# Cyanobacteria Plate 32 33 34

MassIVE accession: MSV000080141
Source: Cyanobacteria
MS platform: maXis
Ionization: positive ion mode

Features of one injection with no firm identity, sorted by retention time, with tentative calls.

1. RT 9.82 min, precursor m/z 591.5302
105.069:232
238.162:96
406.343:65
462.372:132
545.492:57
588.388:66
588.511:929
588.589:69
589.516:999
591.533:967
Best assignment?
Likely inorganic or metal-containing ion.

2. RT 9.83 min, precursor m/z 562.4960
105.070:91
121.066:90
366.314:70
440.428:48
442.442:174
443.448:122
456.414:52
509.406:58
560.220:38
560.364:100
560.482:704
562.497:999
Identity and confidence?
Low-mass fragments fit 105.070 C8H9+. Candidate ion formulas, none certain: C39H64NO+ (59% of fragment height); C32H69NO4P+ (67% of fragment height). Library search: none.

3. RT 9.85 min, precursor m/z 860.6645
117.091:19 (C6H13O2+)
133.085:245 (C6H13O3+)
134.086:35
141.160:15
177.111:80
198.063:21
221.139:26 (C10H21O5+)
466.534:28 (C32H68N+)
487.288:16
843.633:65
844.651:21
858.698:17
860.665:999 (precursor)
What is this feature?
Tentative composition C44H94NO14+.

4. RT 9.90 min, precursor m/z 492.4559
103.055:6 (C8H7+)
105.070:113 (C8H9+)
106.074:12
388.393:48 (C27H50N+)
389.393:13
490.437:10
492.456:999 (precursor)
Annotation?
Tentative composition C35H58N+.

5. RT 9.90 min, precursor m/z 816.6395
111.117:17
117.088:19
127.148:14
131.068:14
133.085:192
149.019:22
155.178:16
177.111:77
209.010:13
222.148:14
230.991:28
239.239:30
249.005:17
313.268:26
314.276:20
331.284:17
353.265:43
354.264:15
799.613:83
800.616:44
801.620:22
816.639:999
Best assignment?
Tentative composition C42H90NO13+. This scan alone may not settle the call.

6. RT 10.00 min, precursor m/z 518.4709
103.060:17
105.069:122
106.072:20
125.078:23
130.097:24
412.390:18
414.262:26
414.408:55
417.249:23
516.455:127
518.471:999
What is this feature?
Candidate ion formulas, none certain: C37H60N+ (48% of fragment height); C32H60N3O2+ (62% of fragment height). Under C37H60N+: fragment formulas: 414.408 C29H52N+, 105.069 C8H9+. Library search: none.

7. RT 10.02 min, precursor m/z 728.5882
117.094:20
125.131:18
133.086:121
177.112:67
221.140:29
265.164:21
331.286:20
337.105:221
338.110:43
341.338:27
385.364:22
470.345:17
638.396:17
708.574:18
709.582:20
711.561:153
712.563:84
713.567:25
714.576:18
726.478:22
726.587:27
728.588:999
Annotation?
Tentative composition C38H82NO11+.

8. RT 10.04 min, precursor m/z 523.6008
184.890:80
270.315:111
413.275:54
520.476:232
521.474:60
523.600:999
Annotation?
Tentative composition C36H76N+. What was isolated is the M+1 isotope of that ion.

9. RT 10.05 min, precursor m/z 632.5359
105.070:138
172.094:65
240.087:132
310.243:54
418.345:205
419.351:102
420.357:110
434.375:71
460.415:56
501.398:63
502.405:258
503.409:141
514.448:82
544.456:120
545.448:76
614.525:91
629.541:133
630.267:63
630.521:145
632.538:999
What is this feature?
Precursor loses H2O to 614.525. Low-mass fragments fit 105.070 C8H9+. Formula: undetermined. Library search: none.

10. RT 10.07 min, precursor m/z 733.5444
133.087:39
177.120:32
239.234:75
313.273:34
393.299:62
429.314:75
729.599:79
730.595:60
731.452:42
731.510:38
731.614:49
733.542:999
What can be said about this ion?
Tentative composition C38H78NaO11+. Another ion of the same compound would help confirm this.

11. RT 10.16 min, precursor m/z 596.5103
105.071:28
127.146:23
133.086:138
177.112:120
221.139:56
236.238:25
264.266:22
297.315:32 (C20H41O+)
327.201:142 (C14H31O8+)
341.338:110
384.361:45
385.369:49
386.376:26
491.440:23
524.447:23
535.451:30
579.484:740 (C32H67O8+)
579.668:25
580.487:363
581.491:95
594.516:48
596.509:999 (precursor)
Which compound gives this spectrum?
Tentatively CCCCCCCCCCCCCCCCCCOCCOCCOCCOCCOCCOCCOCCO or a related isomer (C32H66O8, [M+NH4]+). Class: Organooxygen compounds.
Structure candidates for C32H66O8 [M+NH4]+, most likely first: CCCCCCCCCCCCCCCCCCOCCOCCOCCOCCOCCOCCOCCO (0.50); not listed (0.50)

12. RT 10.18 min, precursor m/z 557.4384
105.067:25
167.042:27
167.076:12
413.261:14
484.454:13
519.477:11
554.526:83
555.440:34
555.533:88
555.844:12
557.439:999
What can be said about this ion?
Composition C30H62NaO7+; not identified further. Another ion of the same compound would help confirm this.

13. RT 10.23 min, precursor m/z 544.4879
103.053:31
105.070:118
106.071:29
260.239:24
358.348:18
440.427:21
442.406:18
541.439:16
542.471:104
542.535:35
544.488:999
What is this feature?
Candidate ion formulas, none certain: C39H62N+ (58% of fragment height). Under C39H62N+: peaks explained: 440.427 C31H54N+, 358.348 C25H44N+, 260.239 C18H30N+, 105.070 C8H9+. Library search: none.

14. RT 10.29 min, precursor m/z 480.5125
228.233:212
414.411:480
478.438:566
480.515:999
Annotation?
Tentative composition C32H66NO+. This scan alone may not settle the call.

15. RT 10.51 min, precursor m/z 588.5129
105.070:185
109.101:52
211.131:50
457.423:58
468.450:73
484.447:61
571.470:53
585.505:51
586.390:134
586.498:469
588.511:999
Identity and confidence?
Low-mass fragments fit 109.101 C8H13+, 105.070 C8H9+. Candidate ion formulas, none certain: C34H71NO4P+ (81% of fragment height). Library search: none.

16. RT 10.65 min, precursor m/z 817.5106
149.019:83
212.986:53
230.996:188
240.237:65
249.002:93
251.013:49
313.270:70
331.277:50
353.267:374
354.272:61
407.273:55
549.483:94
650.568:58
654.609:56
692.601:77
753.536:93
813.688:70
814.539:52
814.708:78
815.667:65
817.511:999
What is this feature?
Tentative composition C46H73O12+. Another ion of the same compound would help confirm this.

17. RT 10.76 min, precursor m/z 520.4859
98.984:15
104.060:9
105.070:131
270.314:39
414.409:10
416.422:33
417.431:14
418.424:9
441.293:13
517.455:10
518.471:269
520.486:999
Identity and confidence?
Low-mass fragments fit 105.070 C8H9+. Candidate ion formulas, none certain: C37H62N+ (65% of fragment height); C32H62N3O2+ (74% of fragment height). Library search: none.

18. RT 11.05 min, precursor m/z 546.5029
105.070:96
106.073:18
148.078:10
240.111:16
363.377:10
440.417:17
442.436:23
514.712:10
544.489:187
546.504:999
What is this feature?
Low-mass fragments fit 105.070 C8H9+. Candidate ion formulas, none certain: C39H64N+ (47% of fragment height). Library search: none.

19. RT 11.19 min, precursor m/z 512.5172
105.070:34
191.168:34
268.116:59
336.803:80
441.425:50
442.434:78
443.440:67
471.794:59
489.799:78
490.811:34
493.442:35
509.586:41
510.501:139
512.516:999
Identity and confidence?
Likely inorganic or metal-containing ion. This scan alone may not settle the call.

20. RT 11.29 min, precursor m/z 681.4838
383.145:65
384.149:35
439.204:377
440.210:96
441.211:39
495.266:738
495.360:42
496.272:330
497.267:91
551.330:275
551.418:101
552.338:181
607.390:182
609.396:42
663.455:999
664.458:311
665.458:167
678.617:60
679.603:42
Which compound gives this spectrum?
Likely Tris(2,4-di-tert-butylphenyl)phosphate, CC(C)(C)c1ccc(OP(=O)(Oc2ccc(C(C)(C)C)cc2C(C)(C)C)Oc2ccc(C(C)(C)C)cc2C(C)(C)C)c(C(C)(C)C)c1 (C42H63O4P, [M+NH4]+). Class: Organic phosphoric acids and derivatives. What was isolated is the M+1 isotope of that ion.

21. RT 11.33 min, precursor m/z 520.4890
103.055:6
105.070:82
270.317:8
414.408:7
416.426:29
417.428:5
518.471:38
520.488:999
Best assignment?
Candidate ion formulas, none certain: C37H62N+ (92% of fragment height). The first would be C37H61N as [M+H]+. Under C37H62N+: peaks explained: 416.426 C29H54N+, 414.408 C29H52N+, 270.317 C18H40N+, 105.070 C8H9+, 103.055 C8H7+. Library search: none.

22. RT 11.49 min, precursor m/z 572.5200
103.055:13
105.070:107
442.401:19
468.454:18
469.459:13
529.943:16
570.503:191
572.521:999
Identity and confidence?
Low-mass fragments fit 105.070 C8H9+, 103.055 C8H7+. Formula: undetermined. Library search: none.
